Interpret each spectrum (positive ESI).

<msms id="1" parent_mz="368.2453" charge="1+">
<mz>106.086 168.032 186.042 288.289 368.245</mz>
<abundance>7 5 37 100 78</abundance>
<annotation>"C4H12NO2+" "C4H10NO4S+" "C4H12NO5S+" "C17H38NO2+" "precursor"</annotation>
</msms>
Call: Likely formula C17H37NO5S ([M+H]+, ion C17H38NO5S+). Likely class: Organic sulfuric acids and derivatives. Estimated probability 0.72. RT = 8.3 min

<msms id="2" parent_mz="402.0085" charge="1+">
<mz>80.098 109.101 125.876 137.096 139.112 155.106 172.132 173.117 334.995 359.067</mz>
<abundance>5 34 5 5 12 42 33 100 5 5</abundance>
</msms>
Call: Fragments with one fitting formula: 173.117 C9H17O3+, 172.132 C9H18NO2+, 155.106 C9H15O2+, 139.112 C9H15O+, 109.101 C8H13+. RT = 8.3 min

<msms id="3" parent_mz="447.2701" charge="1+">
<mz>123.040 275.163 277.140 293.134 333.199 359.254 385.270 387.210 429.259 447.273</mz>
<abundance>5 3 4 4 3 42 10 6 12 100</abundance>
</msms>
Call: Neutral losses: H2O to 429.259. Ranked ion formulas (unconfirmed): C24H40NaO6+ (score 0.32, explains 64%). RT = 8.8 min

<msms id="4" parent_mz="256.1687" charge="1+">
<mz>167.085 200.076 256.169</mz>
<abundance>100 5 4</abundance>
<annotation>"C13H11+" "" "precursor"</annotation>
</msms>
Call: Ion formula probably C17H22NO+. Likely class: Benzene and substituted derivatives. This scan alone may not settle the call. Estimated probability 0.83. RT = 9.0 min

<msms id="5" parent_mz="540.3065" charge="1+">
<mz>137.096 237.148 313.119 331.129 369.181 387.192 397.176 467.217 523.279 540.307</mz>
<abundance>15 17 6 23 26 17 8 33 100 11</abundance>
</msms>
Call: Neutral losses: NH3 to 523.279. Ranked ion formulas (unconfirmed): C28H47NO7P+ (score 0.81, explains 92%); C25H47N3NaO6S+ (score 0.09, explains 100%). Under C28H47NO7P+: assigned ions: 523.279 C28H44O7P+, 467.217 C24H36O7P+, 397.176 C20H30O6P+, 387.192 C19H32O6P+, 369.181 C19H30O5P+, 331.129 C15H24O6P+, 313.119 C15H22O5P+, 237.148 C14H21O3+, 137.096 C9H13O+. RT = 9.5 min

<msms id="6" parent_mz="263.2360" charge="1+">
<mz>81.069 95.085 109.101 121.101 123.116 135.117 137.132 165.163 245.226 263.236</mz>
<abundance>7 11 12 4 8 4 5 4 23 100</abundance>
<annotation>"C6H9+" "C7H11+" "C8H13+" "C9H13+" "C9H15+" "C10H15+" "C10H17+" "C12H21+" "C18H29+" "precursor"</annotation>
</msms>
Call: The ion is C18H31O+. Likely class: Fatty Acyls. Estimated probability 1.00. RT = 10.3 min

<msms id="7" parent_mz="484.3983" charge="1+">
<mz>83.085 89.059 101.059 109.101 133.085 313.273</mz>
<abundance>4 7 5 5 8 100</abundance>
<annotation>"C6H11+" "" "C5H9O2+" "C8H13+" "" "C19H37O3+"</annotation>
</msms>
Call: Ion formula probably C28H54NO5+. Estimated probability 0.79. RT = 11.1 min

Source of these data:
MS platform: LTQ Orbitrap Elite
Study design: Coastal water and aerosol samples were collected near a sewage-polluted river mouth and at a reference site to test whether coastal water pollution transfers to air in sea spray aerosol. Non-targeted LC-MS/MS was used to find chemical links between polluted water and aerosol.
Run type: standard
Material: sea spray aerosol on filter
Data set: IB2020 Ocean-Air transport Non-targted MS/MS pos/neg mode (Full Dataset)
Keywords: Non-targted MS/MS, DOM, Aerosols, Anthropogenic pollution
